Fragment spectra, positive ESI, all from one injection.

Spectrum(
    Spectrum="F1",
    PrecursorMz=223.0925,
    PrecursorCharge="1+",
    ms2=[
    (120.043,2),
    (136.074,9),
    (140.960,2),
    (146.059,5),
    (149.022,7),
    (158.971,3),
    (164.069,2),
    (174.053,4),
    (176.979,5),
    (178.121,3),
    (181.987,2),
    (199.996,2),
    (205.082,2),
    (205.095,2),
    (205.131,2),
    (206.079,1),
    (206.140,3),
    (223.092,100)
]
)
The ion is C10H16NaO4+. This ion alone may not settle the call. Eluted at 2.6 min.

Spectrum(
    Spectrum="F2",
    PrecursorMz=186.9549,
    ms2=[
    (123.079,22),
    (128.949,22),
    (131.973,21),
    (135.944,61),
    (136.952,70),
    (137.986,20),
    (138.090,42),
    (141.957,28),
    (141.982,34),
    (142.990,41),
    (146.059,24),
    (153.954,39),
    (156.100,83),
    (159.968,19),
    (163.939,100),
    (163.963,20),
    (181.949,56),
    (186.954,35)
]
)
Likely inorganic or metal-containing ion. Eluted at 2.6 min.

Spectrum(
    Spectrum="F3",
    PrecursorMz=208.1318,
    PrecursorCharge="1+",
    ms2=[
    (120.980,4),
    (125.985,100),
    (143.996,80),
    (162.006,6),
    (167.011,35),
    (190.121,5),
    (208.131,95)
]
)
The ion is C12H18NO2+. A better scan would help confirm this. Some main peaks are unassigned, so the spectrum may be mixed. Eluted at 2.6 min.

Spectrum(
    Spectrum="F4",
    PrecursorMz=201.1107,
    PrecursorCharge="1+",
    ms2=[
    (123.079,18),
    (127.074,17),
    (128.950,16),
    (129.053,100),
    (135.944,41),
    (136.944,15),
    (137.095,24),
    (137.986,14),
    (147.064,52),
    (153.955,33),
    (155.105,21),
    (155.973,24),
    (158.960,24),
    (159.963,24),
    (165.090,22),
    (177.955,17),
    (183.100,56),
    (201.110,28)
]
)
Likely formula C10H16O4 ([M+H]+, ion C10H17O4+). Eluted at 2.6 min.
Assigned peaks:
123.079 C8H11O+ (loss of C2H6O3)
127.074 C7H11O2+ (loss of C3H6O2)
129.053 C6H9O3+ (loss of C4H8O)
137.095 C9H13O+ (loss of CH2O2 + H2O)
147.064 C6H11O4+ (loss of C4H6)
155.105 C9H15O2+ (loss of CH2O2)
165.090 C10H13O2+ (loss of 2 H2O)
183.100 C10H15O3+ (loss of H2O)
201.110 precursor

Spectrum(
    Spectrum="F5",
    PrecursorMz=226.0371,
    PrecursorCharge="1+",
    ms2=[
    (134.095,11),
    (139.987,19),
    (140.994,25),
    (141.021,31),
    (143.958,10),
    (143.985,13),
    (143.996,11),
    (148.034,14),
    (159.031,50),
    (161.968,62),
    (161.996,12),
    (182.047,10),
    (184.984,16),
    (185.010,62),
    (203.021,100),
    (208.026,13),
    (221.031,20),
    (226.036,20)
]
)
Probably not a sample metabolite as such: calcium adduct ion, CaC8H12NO4+. Eluted at 2.7 min.

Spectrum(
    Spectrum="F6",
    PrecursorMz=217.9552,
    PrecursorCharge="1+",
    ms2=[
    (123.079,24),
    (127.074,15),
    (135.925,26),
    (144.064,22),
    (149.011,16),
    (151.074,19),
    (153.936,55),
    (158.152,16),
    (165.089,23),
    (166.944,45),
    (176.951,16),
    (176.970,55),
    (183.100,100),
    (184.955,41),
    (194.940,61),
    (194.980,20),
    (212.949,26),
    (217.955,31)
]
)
Likely inorganic or metal-containing ion. A better scan would help confirm this. Eluted at 2.7 min.

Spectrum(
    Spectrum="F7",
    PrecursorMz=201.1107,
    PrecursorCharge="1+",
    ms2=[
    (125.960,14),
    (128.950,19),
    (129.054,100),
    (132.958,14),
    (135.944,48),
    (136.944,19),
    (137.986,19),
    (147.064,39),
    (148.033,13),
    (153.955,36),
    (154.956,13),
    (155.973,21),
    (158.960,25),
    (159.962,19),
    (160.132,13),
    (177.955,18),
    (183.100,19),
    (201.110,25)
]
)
Likely formula C10H16O4 ([M+H]+, ion C10H17O4+). Some main peaks are unassigned, so the spectrum may be mixed. Eluted at 2.8 min.

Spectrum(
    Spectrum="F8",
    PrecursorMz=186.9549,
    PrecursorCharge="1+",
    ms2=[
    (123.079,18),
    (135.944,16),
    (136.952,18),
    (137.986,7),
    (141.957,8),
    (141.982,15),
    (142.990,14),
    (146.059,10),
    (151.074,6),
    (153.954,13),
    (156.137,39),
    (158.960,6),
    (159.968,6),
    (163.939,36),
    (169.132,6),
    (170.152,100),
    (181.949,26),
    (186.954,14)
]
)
Likely inorganic or metal-containing ion. A better scan would help confirm this. Eluted at 2.8 min.

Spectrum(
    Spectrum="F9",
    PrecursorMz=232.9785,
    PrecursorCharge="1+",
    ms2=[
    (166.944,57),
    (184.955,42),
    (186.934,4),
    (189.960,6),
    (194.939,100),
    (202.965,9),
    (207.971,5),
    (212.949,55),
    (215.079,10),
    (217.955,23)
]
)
Likely inorganic or metal-containing ion. Eluted at 2.8 min.

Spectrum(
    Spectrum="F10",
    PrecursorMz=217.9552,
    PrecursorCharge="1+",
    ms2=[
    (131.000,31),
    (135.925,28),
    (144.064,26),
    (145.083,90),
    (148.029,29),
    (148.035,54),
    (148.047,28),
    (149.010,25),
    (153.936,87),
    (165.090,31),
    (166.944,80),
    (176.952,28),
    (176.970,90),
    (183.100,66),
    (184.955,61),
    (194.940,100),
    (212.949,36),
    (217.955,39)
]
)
Likely inorganic or metal-containing ion. Eluted at 2.8 min.

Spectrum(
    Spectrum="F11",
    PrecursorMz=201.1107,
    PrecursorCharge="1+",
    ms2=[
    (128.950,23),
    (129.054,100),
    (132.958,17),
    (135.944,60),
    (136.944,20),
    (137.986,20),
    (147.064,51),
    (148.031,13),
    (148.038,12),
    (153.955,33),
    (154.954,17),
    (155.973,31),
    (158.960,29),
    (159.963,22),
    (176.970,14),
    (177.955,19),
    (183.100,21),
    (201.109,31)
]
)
Likely formula C10H16O4 ([M+H]+, ion C10H17O4+). Some main peaks are unassigned, so the spectrum may be mixed. Eluted at 2.9 min.

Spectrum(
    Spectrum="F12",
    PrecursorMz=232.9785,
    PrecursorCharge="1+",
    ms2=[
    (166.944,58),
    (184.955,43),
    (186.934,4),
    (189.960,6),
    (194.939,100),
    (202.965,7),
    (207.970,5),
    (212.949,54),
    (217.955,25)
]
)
Likely inorganic or metal-containing ion. Eluted at 2.9 min.

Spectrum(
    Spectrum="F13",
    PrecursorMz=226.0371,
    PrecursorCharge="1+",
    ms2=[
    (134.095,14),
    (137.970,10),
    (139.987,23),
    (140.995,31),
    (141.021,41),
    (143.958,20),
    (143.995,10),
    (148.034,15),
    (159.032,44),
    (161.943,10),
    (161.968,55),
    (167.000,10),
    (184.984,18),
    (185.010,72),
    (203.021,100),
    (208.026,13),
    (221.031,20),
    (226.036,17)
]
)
Probably not a sample metabolite as such: calcium adduct ion, CaC8H12NO4+. Eluted at 2.9 min.

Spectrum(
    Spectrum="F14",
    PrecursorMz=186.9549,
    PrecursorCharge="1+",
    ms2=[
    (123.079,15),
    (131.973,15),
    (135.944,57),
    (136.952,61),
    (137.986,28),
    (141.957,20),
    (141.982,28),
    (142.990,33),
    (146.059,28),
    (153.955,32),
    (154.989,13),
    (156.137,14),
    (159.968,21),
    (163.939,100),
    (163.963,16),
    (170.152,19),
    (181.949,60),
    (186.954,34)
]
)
Likely inorganic or metal-containing ion. Eluted at 2.9 min.

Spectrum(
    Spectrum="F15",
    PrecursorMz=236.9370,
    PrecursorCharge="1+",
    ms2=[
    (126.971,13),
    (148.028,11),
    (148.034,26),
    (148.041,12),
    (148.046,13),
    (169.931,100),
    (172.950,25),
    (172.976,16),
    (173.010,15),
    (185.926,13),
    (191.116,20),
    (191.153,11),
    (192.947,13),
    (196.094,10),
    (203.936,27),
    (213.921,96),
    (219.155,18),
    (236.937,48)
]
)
Likely inorganic or metal-containing ion. A better scan would help confirm this. Eluted at 2.9 min.

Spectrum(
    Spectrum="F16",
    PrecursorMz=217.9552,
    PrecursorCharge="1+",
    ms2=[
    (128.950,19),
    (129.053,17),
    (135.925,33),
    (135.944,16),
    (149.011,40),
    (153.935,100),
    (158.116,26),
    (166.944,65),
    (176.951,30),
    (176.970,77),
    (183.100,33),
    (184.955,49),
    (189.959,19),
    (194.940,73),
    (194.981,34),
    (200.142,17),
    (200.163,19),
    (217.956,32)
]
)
Likely inorganic or metal-containing ion. Eluted at 2.9 min.

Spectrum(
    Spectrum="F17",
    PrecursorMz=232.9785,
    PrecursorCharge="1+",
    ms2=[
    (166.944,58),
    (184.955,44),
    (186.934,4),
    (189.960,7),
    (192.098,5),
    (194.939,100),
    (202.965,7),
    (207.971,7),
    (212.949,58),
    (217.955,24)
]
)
Likely inorganic or metal-containing ion. Eluted at 3.0 min.

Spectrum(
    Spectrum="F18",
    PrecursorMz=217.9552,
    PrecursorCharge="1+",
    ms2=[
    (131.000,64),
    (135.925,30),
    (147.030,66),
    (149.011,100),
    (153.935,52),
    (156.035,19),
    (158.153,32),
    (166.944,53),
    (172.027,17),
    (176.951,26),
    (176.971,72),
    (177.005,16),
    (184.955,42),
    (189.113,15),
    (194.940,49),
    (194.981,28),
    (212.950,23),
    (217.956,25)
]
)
Likely inorganic or metal-containing ion. A better scan would help confirm this. Eluted at 3.1 min.

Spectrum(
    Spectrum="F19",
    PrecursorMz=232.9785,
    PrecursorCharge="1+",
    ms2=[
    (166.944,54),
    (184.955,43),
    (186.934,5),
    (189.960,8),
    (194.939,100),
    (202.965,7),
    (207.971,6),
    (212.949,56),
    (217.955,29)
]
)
Likely inorganic or metal-containing ion. Eluted at 3.1 min.

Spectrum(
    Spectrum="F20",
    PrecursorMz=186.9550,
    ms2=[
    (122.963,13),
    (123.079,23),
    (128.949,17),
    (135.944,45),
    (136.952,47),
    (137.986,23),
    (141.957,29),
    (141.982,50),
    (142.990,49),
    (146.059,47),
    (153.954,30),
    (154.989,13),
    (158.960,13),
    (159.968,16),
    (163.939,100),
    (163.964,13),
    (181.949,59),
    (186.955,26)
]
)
Likely inorganic or metal-containing ion. Eluted at 3.1 min.

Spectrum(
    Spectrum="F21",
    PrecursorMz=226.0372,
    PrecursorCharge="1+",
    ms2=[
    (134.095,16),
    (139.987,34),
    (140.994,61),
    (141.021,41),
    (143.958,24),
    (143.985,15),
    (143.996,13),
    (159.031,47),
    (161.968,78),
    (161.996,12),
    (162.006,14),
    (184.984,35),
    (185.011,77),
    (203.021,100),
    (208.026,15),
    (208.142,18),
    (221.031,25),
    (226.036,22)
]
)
Likely metal adduct ion. Eluted at 3.1 min.

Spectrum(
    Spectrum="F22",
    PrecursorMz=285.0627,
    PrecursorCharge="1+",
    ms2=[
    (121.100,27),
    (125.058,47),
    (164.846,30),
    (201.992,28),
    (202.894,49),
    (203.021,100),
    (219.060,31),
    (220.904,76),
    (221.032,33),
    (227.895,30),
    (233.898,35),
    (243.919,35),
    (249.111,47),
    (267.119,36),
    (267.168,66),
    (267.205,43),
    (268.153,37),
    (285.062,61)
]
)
Low-mass fragments fit 125.058 C7H9O2+, 121.100 C9H13+. Eluted at 3.2 min.

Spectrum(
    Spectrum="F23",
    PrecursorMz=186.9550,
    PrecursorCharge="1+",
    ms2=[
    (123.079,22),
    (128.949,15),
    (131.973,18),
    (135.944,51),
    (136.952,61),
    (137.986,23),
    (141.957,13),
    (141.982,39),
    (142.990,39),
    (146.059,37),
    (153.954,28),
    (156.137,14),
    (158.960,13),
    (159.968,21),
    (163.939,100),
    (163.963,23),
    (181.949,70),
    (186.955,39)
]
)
Likely inorganic or metal-containing ion. Eluted at 3.2 min.

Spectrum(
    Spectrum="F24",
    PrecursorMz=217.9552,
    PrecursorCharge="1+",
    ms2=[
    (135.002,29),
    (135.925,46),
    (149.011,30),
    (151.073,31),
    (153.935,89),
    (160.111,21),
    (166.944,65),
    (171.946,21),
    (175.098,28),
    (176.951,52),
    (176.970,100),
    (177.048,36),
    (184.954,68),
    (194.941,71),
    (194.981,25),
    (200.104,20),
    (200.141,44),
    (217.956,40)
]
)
Likely inorganic or metal-containing ion. Eluted at 3.3 min.

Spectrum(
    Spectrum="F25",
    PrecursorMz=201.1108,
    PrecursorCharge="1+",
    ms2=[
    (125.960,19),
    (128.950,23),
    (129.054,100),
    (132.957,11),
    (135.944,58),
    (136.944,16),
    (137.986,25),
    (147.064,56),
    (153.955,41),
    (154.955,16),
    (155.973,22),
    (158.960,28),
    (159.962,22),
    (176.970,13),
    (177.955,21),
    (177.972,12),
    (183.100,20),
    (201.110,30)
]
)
Likely formula C10H16O4 ([M+H]+, ion C10H17O4+). Some main peaks are unassigned, so the spectrum may be mixed. Eluted at 3.3 min.

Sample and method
Listed for the study as a whole: Synechococcus, environmental samples
MS platform: Orbitrap Fusion
Preparation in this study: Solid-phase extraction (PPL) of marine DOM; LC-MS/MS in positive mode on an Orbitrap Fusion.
Sample: method: positive mode MS2, Orbitrap Fusion; material: algal extract
Data set: DOM Interlab-LCMS 2021 - lab20
